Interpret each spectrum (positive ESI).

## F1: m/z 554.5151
95.0845; 78 "C7H11+" / 107.0839; 66 / 121.1017; 70 "C9H13+" / 124.0905; 57 / 135.1181; 64 / 149.1306; 97 / 205.1918; 72 / 247.2403; 81 "C18H31+" / 263.2304; 78 / 264.2717; 192 / 266.2427; 79 / 272.2597; 125 "C16H34NO2+" / 282.2790; 476 "C18H36NO+" / 283.2816; 108 / 518.4889; 89 "C34H64NO2+ (loss of 2 H2O)" / 536.5052; 999 "C34H66NO3+ (loss of H2O)" / 537.5081; 205 / 537.6343; 71 / 538.5114; 94 / 551.6332; 300 / 552.6325; 86 / 554.5154; 823 "C34H68NO4+ precursor"
Interpretation: C34H68NO4+; most likely C34H67NO4 as [M+H]+. No structure assigned. Likely class: Sphingolipids. Confidence 0.95. RT 12.8 min.

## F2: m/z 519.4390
270.3176; 5 / 319.2587; 16 "C19H36NaO2+" / 516.3547; 5 / 519.4382; 999 "C31H60NaO4+ precursor"
Interpretation: C31H60NaO4+; most likely C31H60O4 as [M+Na]+. No structure assigned. Likely class: Fatty Acyls. Another ion of the same compound would help confirm this. Confidence 0.87. RT 13.0 min.

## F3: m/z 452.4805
109.1037; 29 / 200.2016; 106 "C12H26NO+" / 228.2328; 118 "C14H30NO+" / 229.2335; 35 / 256.2601; 70 / 284.2936; 49 "C18H38NO+" / 285.3011; 45 / 450.4582; 25 / 452.4813; 999 "C30H62NO+ precursor"
Interpretation: Tentatively N-hexadecyltetradecanamide, CCCCCCCCCCCCCCCCNC(=O)CCCCCCCCCCCCC or a related isomer (C30H61NO, [M+H]+). Likely class: Fatty Acyls. Confidence 0.52. RT 13.2 min.
Structure candidates for C30H61NO [M+H]+, most likely first: 0.30 N-octadecyldodecanamide, CCCCCCCCCCCCCCCCCCNC(=O)CCCCCCCCCCC | 0.18 N-hexadecyltetradecanamide, CCCCCCCCCCCCCCCCNC(=O)CCCCCCCCCCCCC | 0.06 N-tetradecylhexadecanamide, CCCCCCCCCCCCCCCC(=O)NCCCCCCCCCCCCCC | 0.05 N-dodecyloctadecanamide, CCCCCCCCCCCCCCCCCC(=O)NCCCCCCCCCCCC | 0.41 not listed

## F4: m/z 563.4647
121.0984; 20 / 130.1577; 30 "C8H20N+" / 151.1150; 15 / 165.1260; 23 "C11H17O+" / 245.2232; 15 "C13H29N2O2+" / 262.2542; 26 "C18H32N+" / 263.2336; 43 "C13H31N2O3+" / 264.2675; 294 "C18H34N+" / 265.2729; 34 / 282.2793; 39 "C18H36NO+" / 307.2319; 14 / 335.2550; 159 "C16H35N2O5+" / 336.2570; 27 / 516.3292; 15 / 526.5030; 21 / 544.5096; 109 / 545.5075; 47 / 546.5069; 17 / 548.5338; 24 / 560.5229; 26 / 561.3269; 67 / 563.4635; 999 "C30H63N2O7+ precursor"
Interpretation: Ion formula probably C30H63N2O7+. Confidence 0.63. RT 12.9 min.
Structure candidates for C30H59NO7 [M+NH4]+, most likely first: 0.12 CCCCCCCCCCCCCC=CC(O)C(CO)NC(=O)CCOCCOCCOCCOCCC | 0.88 not listed

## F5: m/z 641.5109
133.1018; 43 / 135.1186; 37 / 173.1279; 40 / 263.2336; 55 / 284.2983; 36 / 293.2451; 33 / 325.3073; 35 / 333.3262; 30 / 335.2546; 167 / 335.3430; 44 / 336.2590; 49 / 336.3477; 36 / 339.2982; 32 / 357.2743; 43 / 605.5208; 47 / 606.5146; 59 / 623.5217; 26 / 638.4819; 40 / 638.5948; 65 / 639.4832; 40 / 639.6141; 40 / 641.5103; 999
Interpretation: By mass alone: 133.1018 C10H13+. RT 13.2 min.

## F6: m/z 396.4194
172.1715; 79 / 200.2009; 135 "C12H26NO+" / 228.2330; 69 "C14H30NO+" / 396.4201; 999 "C26H54NO+ precursor"
Interpretation: Ion formula probably C26H54NO+. Confidence 0.77. RT 12.7 min.
Structure candidates for C26H53NO [M+H]+, most likely first: 0.16 N-tetradecyldodecanamide, CCCCCCCCCCCCCCNC(=O)CCCCCCCCCCC | 0.09 N-dodecyltetradecanamide, CCCCCCCCCCCCCC(=O)NCCCCCCCCCCCC | 0.75 not listed

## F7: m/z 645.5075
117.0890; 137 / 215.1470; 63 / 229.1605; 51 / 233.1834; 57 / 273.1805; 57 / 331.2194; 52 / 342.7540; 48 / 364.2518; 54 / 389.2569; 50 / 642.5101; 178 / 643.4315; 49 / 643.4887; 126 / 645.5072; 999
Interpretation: Ion formula probably C40H69O6+. A better scan would help confirm this. RT 13.3 min.

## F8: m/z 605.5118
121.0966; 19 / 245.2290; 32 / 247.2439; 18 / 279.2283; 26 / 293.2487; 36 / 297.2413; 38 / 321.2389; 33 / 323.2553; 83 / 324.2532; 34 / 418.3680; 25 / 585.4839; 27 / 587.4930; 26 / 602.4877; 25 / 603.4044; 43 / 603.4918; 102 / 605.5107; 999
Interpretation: The ion is C36H70NaO5+. Another ion of the same compound would help confirm this. RT 13.0 min.

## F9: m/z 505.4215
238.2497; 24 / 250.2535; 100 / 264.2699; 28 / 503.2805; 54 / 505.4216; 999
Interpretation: The ion is C30H58NaO4+. Another ion of the same compound would help confirm this. RT 13.2 min.

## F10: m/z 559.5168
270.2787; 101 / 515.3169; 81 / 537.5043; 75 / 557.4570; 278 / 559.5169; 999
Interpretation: The ion is C34H68N2NaO2+. Another ion of the same compound would help confirm this. RT 12.7 min.

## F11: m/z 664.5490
121.1020; 51 "C9H13+" / 147.1197; 58 / 161.1305; 83 / 199.1478; 125 "C15H19+" / 201.1619; 54 / 213.1636; 149 "C16H21+" / 227.1491; 53 / 245.1526; 72 "C16H21O2+" / 247.1732; 76 / 259.1708; 56 "C17H23O2+" / 261.1846; 51 "C17H25O2+" / 319.2389; 82 / 333.2449; 65 / 355.2627; 999 "C24H35O2+" / 356.2637; 390 / 357.2699; 77 / 373.2729; 457 / 374.2771; 135 / 408.3128; 59 "C24H42NO4+" / 611.5002; 73 "C40H67O4+ (loss of 2 H2O + NH3)" / 661.5477; 61 / 664.5451; 157 "C40H74NO6+ precursor"
Interpretation: Tentatively CCCCCCCCCCCCCCCC(=O)OC1CCC2(C)C(C1)CC(O)C1C2CC(O)C2(C)C(C(C)CCC(=O)O)CCC12 or a related isomer (C40H70O6, [M+NH4]+). Likely class: Steroids and steroid derivatives. Confidence 0.50. RT 12.9 min.
Structure candidates for C40H70O6 [M+NH4]+, most likely first: 0.50 CCCCCCCCCCCCCCCC(=O)OC1CCC2(C)C(C1)CC(O)C1C2CC(O)C2(C)C(C(C)CCC(=O)O)CCC12 | 0.50 not listed

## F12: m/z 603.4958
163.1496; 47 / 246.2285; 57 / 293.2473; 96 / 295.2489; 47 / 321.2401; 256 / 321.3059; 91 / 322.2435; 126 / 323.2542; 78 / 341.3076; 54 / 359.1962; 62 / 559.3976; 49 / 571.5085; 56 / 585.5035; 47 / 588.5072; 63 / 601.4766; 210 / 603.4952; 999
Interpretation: The ion is C36H68NaO5+. A better scan would help confirm this. RT 13.0 min.

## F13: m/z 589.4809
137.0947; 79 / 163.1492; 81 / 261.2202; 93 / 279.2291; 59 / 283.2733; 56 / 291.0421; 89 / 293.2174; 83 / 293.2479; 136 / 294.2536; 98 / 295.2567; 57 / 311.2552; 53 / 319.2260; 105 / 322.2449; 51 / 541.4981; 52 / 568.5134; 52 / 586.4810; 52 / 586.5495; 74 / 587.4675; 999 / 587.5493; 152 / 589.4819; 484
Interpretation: Ion formula probably C35H66NaO5+. A better scan would help confirm this. RT 12.8 min.

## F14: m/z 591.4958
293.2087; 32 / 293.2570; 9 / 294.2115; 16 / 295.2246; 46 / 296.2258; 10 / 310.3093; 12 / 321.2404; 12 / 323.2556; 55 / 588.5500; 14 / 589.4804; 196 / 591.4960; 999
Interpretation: The ion is C35H68NaO5+. RT 13.4 min.

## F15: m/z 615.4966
151.1460; 15 / 203.1833; 14 / 221.2235; 18 / 245.2305; 21 / 246.2316; 16 / 263.2361; 69 / 264.2419; 21 / 281.2477; 42 "C18H33O2+" / 295.2618; 45 / 296.2668; 29 / 297.2760; 28 / 299.2586; 38 "C18H35O3+" / 308.2929; 18 / 315.2687; 14 "C22H35O+" / 317.2620; 17 / 319.2238; 39 "C18H32NaO3+" / 321.2449; 40 / 335.2535; 93 "C19H36NaO3+" / 336.2597; 17 / 612.5799; 17 / 613.4788; 108 / 615.4960; 999 "C37H68NaO5+ precursor"
Interpretation: Ion formula probably C37H68NaO5+. Another ion of the same compound would help confirm this. Confidence 0.78. RT 13.0 min.

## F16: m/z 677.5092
128.0314; 123 "C3H7NNaO3+" / 147.1172; 94 "C11H15+" / 268.2701; 55 / 321.2431; 85 "C20H33O3+" / 348.2487; 54 "C19H35NNaO3+" / 349.2537; 81 "C25H33O+" / 435.2823; 188 "C22H40N2NaO5+" / 436.2831; 113 / 537.4860; 56 / 590.4730; 209 / 591.4758; 64 / 660.4927; 63 / 675.5385; 99 / 677.5094; 999 "C37H70N2NaO7+ precursor"
Interpretation: C37H70N2NaO7+; most likely C37H70N2O7 as [M+Na]+. No structure assigned. Likely class: Carboxylic acids and derivatives. A better scan would help confirm this. Confidence 0.90. RT 12.7 min.
Structure candidates for C37H70N2O7 [M+Na]+, most likely first: 0.43 CC(C)CCCCCCCCCCCC(=O)OC(CCCCCCCCCCCC(C)C)CC(=O)NCC(=O)NC(CO)C(=O)O | 0.06 NAGlySer 15:0/17:0, CCCCCCCCCCCCCCC(=O)OC(CCCCCCCC)CCCCCCCC(=O)NCC(=O)NC(CO)C(=O)O | 0.04 CCCC(C)CCCCCCCCCC(CC(=O)NCC(=O)NC(CO)C(=O)O)OC(=O)CCCCCCCCCCCC(C)C | 0.47 not listed

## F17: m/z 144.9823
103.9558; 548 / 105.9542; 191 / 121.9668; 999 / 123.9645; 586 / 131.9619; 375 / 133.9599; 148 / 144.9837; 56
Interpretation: Likely inorganic or metal-containing ion. Confidence 0.80. RT 13.2 min.

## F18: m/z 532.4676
173.1315; 77 "C13H17+" / 279.2322; 56 "C18H31O2+" / 529.9281; 42 / 530.5239; 53 / 532.4676; 999 "C32H63NNaO3+ precursor"
Interpretation: Probably Cer 32:1;O2, C32H63NO3, as [M+Na]+. A better scan would help confirm this. Confidence 0.70. RT 12.7 min.

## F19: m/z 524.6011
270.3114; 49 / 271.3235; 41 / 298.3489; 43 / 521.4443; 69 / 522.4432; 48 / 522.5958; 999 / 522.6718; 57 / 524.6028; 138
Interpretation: Likely inorganic or metal-containing ion. Confidence 0.80. RT 13.0 min.

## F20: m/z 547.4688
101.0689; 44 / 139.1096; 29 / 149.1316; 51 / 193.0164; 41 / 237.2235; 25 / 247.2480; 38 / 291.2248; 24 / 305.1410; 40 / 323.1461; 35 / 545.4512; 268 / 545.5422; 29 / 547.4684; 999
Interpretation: Ion formula probably C33H64NaO4+. Another ion of the same compound would help confirm this. RT 13.4 min.

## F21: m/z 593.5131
95.0865; 111 "C7H11+" / 97.1003; 148 "C7H13+" / 109.1015; 149 "C8H13+" / 121.1013; 126 "C9H13+" / 125.1297; 114 / 133.1024; 116 / 147.1176; 115 "C11H15+" / 149.1341; 113 / 163.1458; 155 / 185.1545; 125 "C11H21O2+" / 199.1670; 127 / 207.1750; 116 "C14H23O+" / 245.2285; 340 / 246.2281; 155 / 263.2379; 853 "C18H31O+" / 264.2397; 192 / 279.2314; 152 "C18H31O2+" / 281.2457; 159 "C18H33O2+" / 295.2628; 720 "C19H35O2+" / 296.2658; 177 / 313.2735; 999 "C19H37O3+" / 314.2749; 325
Interpretation: Ion formula probably C37H69O5+. RT 13.0 min.

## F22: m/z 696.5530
109.1012; 59 "C8H13+" / 147.1174; 76 "C11H15+" / 149.1310; 65 / 159.1166; 55 "C12H15+" / 161.1292; 88 / 175.1474; 77 "C13H19+" / 187.1468; 54 "C14H19+" / 189.1633; 88 "C14H21+" / 191.1401; 54 / 201.1664; 79 / 206.1401; 62 / 212.1292; 56 "C11H18NO3+" / 215.1779; 64 "C16H23+" / 224.1267; 50 "C12H18NO3+" / 241.1910; 63 / 243.1737; 57 "C17H23O+" / 306.2758; 110 / 321.2545; 79 / 339.2664; 210 "C24H35O+" / 414.2984; 999 "C26H40NO3+" / 415.3033; 383 / 696.5549; 148 "C44H74NO5+ precursor"
Interpretation: Ion formula probably C44H74NO5+. Confidence 0.81. RT 13.2 min.

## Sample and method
Source: Homo sapiens
Acquired on: maXis
Study design: Fecal samples from people with cystic fibrosis were profiled by LC-MS for GNPS analysis.
Clinical group: cystic fibrosis
Material: feces
Study: CF Fecal study
